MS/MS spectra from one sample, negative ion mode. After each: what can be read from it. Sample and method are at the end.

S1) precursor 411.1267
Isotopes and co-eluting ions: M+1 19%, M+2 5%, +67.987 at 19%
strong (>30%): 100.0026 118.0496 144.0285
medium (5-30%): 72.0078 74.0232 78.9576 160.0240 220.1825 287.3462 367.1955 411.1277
Likely N6-Threonylcarbamoyladenosine, CC(O)C(NC(=O)Nc1ncnc2c1ncn2C1OC(CO)C(O)C1O)C(=O)O (C15H20N6O8, [M-H]-). Confidence 0.84. It comes off at 5.2 min. CE 40.
Structure candidates for C15H20N6O8 [M-H]-, most likely first: N6-Threonylcarbamoyladenosine, CC(O)C(NC(=O)Nc1ncnc2c1ncn2C1OC(CO)C(O)C1O)C(=O)O (0.84); not listed (0.16)
Peak assignments: 72.0078 C2H2NO2-; 100.0026 C3H2NO3-; 118.0496 C4H8NO3- (*NC(C(=O)O)C(C)O); 144.0285 C5H6NO4- (*C(=O)NC(C(=O)O)C(C)O); 160.0240 C5H6NO5-; 411.1277 C15H19N6O8- precursor

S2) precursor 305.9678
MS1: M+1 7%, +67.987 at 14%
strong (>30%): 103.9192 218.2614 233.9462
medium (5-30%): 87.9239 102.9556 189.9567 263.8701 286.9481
Reads as inorganic or metal-containing ion. This scan alone may not settle the call. Confidence 0.78. It comes off at 5.2 min. CE 40.

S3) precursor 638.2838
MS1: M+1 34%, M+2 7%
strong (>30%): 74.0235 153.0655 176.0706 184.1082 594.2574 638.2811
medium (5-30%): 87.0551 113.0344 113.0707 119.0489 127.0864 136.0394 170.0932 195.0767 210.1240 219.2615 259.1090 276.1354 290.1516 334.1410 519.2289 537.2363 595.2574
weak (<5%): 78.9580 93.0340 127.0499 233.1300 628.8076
Unassigned. It comes off at 5.3 min. CE 40.

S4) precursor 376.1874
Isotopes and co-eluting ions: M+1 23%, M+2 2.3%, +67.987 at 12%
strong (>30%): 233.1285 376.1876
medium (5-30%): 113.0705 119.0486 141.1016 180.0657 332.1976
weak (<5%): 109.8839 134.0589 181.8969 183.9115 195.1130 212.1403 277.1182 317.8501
Tentatively Val-Pro-Tyr, CC(C)C(N)C(=O)N1CCCC1C(=O)NC(Cc1ccc(O)cc1)C(=O)O or a related isomer (C19H27N3O5, [M-H]-). Class: Carboxylic acids and derivatives. Confidence 0.56. It comes off at 5.3 min. CE 40.
Structure candidates for C19H27N3O5 [M-H]-, most likely first: Val-Pro-Tyr, CC(C)C(N)C(=O)N1CCCC1C(=O)NC(Cc1ccc(O)cc1)C(=O)O (0.56); not listed (0.44)
Peak assignments: 113.0705 C5H9N2O-; 141.1016 C7H13N2O-; 180.0657 C9H10NO3- (C10H16N2O2 lost); 195.1130 C10H15N2O2- (C9H11NO3 lost); 212.1403 C10H18N3O2- (C9H8O3 lost); 233.1285 C13H17N2O2- (C6H9NO3 lost); 277.1182 C14H17N2O4- (C5H9NO lost); 332.1976 C18H26N3O3- (CO2 lost); 376.1876 C19H26N3O5- precursor

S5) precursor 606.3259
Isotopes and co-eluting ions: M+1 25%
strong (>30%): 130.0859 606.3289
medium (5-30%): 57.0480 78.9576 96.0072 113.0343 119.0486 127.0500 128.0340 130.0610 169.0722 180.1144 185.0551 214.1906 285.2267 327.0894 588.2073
Not annotated. It comes off at 5.3 min. CE 40.

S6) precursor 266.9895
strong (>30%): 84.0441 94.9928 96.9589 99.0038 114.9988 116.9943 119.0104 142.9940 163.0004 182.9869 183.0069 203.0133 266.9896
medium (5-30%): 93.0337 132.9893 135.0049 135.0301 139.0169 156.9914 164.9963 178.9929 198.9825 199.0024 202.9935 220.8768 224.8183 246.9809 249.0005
Composition C7H2F7O3-; not identified further. Another ion of the same compound would help confirm this. Confidence 0.96. The spectrum may be mixed. It comes off at 5.3 min. CE 40.
Peak assignments: 99.0038 C5HF2- (C2HF5O3 lost); 114.9988 C5HF2O- (C2HF5O2 lost); 116.9943 C5F3- (C2H2F4O3 lost); 119.0104 C5H2F3- (C2F4O3 lost); 132.9893 C5F3O- (C2H2F4O2 lost); 135.0049 C5H2F3O- (C2F4O2 lost); 156.9914 C4HF4O2- (C3HF3O lost); 178.9929 C4HF6O- (C3HFO2 lost); 246.9809 C7HF6O3- (HF lost); 266.9896 C7H2F7O3- precursor

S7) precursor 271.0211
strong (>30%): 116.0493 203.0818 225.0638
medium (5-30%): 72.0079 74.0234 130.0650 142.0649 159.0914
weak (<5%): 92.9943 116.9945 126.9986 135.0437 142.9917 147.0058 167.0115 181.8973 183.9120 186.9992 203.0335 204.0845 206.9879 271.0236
No confident match or formula. The spectrum may be mixed. It comes off at 5.3 min. CE 40.

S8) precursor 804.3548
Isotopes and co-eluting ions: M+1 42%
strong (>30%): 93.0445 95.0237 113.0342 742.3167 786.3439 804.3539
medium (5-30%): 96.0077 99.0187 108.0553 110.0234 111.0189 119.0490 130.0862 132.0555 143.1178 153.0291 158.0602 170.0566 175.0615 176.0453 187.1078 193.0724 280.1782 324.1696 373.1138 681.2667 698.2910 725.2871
Mass differences fit H2O to 786.3439. It comes off at 5.3 min. CE 40.

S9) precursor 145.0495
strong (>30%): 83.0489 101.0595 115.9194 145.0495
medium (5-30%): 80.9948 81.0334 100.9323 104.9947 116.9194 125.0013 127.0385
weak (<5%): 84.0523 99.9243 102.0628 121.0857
Composition C6H9O4-; not identified further. This scan alone may not settle the call. Confidence 0.96. The spectrum may be mixed. It comes off at 5.3 min. CE 40.
Peak assignments: 81.0334 C5H5O- (CH2O2 + H2O lost); 83.0489 C5H7O- (CH2O3 lost); 101.0595 C5H9O2- (CO2 lost); 127.0385 C6H7O3- (H2O lost); 145.0495 C6H9O4- precursor

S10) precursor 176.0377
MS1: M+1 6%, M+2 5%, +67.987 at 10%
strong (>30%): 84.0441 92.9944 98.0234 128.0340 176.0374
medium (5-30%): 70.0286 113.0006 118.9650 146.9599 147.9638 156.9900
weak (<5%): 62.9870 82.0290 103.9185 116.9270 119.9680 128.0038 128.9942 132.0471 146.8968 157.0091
Ion formula probably C6H10NO3S-. This spectrum alone may not be enough to confirm it. Confidence 0.70. It comes off at 5.3 min. CE 40.
Structure candidates for C6H11NO3S [M-H]-, most likely first: N-formyl-l-methionine, CSCCC(NC=O)C(=O)O (0.47); not listed (0.53)
Peak assignments: 70.0286 C3H4NO- (C3H6O2S lost); 84.0441 C4H6NO- (C2H4O2S lost); 98.0234 C4H4NO2- (C2H6OS lost); 128.0340 C5H6NO3- (CH4S lost); 176.0374 C6H10NO3S- precursor

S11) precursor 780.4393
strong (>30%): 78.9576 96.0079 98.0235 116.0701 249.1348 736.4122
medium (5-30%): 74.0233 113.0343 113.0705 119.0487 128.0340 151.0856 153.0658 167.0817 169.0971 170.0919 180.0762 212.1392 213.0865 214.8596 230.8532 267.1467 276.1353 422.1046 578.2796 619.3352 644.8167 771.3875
No annotation. The spectrum may be mixed. It comes off at 5.3 min. CE 40.

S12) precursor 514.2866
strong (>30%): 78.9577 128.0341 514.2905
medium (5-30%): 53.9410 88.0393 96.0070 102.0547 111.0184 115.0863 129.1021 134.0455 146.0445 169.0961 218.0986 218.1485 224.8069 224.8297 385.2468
Unassigned. It comes off at 5.3 min. CE 40.

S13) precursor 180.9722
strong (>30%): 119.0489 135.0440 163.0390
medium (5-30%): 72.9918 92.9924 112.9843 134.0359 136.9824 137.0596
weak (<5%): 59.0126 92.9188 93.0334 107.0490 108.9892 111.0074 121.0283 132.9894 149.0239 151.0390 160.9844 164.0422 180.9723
Reads as inorganic or metal-containing ion. This scan alone may not settle the call. Confidence 0.78. The spectrum may be mixed. It comes off at 5.3 min. CE 40.

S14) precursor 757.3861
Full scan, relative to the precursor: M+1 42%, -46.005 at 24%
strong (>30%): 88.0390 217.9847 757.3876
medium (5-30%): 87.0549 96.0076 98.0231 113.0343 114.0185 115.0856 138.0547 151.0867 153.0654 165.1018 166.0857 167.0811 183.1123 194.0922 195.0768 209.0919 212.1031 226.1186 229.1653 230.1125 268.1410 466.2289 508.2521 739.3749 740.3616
Formula candidates: C35H57N4O14- 0.27. Mass differences fit H2O to 739.3749. It comes off at 5.3 min. CE 40.

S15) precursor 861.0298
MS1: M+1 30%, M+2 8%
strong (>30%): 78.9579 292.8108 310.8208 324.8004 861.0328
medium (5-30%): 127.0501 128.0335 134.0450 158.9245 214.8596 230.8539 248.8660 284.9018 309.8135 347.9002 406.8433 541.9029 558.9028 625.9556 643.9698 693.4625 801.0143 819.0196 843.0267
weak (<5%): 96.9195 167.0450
Mass differences fit C2H2O to 819.0196. It comes off at 5.3 min. CE 40.

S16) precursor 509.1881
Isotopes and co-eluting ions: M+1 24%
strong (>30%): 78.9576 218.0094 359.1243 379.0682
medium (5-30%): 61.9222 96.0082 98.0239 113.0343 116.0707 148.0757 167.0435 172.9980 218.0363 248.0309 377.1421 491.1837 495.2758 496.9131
Reads as metal adduct ion. Confidence 0.52. It comes off at 5.3 min. CE 40.

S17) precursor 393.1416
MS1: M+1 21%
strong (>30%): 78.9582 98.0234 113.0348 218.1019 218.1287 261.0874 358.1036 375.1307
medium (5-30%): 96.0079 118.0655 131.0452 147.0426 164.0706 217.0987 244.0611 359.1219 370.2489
Likely formula C17H22N4O7 ([M-H]-, ion C17H21N4O7-). Confidence 0.74. It comes off at 5.3 min. CE 40.
Structure candidates for C17H22N4O7 [M-H]-, most likely first: Asp-Asn-Phe, NC(=O)CC(NC(=O)C(N)CC(=O)O)C(=O)NC(Cc1ccccc1)C(=O)O (0.23); Asp-Phe-Asn, NC(=O)CC(NC(=O)C(Cc1ccccc1)NC(=O)C(N)CC(=O)O)C(=O)O (0.14); Asn-Asp-Phe, NC(=O)CC(N)C(=O)NC(CC(=O)O)C(=O)NC(Cc1ccccc1)C(=O)O (0.04); Phe-Asn-Asp, NC(=O)CC(NC(=O)C(N)Cc1ccccc1)C(=O)NC(CC(=O)O)C(=O)O (0.04); NC(CC(=O)O)C(=O)NC(Cc1ccccc1)C(=O)NCC(=O)NCC(=O)O (in silico) (0.03); not listed (0.52)
Peak assignments: 96.0079 C4H2NO2-; 98.0234 C4H4NO2-; 113.0348 C4H5N2O2-; 118.0655 C8H8N-; 131.0452 C4H7N2O3-; 147.0426 C7H5N3O-•; 164.0706 C9H10NO2-; 218.1019 C9H16NO5- (C8H5N3O2 lost); 218.1287 C12H16N3O- (C5H5NO6 lost); 244.0611 C13H10NO4- (C4H11N3O3 lost); 261.0874 C13H13N2O4- (C4H8N2O3 lost); 358.1036 C17H16N3O6- (H2O + NH3 lost); 375.1307 C17H19N4O6- (H2O lost)

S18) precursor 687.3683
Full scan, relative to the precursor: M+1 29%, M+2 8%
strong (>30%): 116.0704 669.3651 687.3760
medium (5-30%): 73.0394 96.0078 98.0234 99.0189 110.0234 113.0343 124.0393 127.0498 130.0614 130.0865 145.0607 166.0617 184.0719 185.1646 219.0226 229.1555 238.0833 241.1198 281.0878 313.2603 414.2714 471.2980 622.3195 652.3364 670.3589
No annotation. It comes off at 5.3 min. CE 40.

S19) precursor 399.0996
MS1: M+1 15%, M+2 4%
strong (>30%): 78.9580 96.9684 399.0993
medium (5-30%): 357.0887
Tentatively S-acetylphosphopantotheine, CC(=O)SCCNC(=O)CCNC(=O)C(O)C(C)(C)COP(=O)(O)O or a related isomer (C13H25N2O8PS, [M-H]-). Class: Carboxylic acids and derivatives. Confidence 0.51. It comes off at 5.3 min. CE 40.
Structure candidates for C13H25N2O8PS [M-H]-, most likely first: S-acetylphosphopantotheine, CC(=O)SCCNC(=O)CCNC(=O)C(O)C(C)(C)COP(=O)(O)O (0.38); not listed (0.62)
Peak assignments: 78.9580 O3P-; 96.9684 H2O4P-; 357.0887 C11H22N2O7PS- (C2H2O lost); 399.0993 C13H24N2O8PS- precursor

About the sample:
Sample origin: Edwardsiella tarda
Instrument: Agilent 6470A
This injection: strain: ATCC 15947; treatment: control (no arginine); material: Bacterial cells; time: 5 h; medium: M9 minimal medium; sample source: Wild-type
Dataset: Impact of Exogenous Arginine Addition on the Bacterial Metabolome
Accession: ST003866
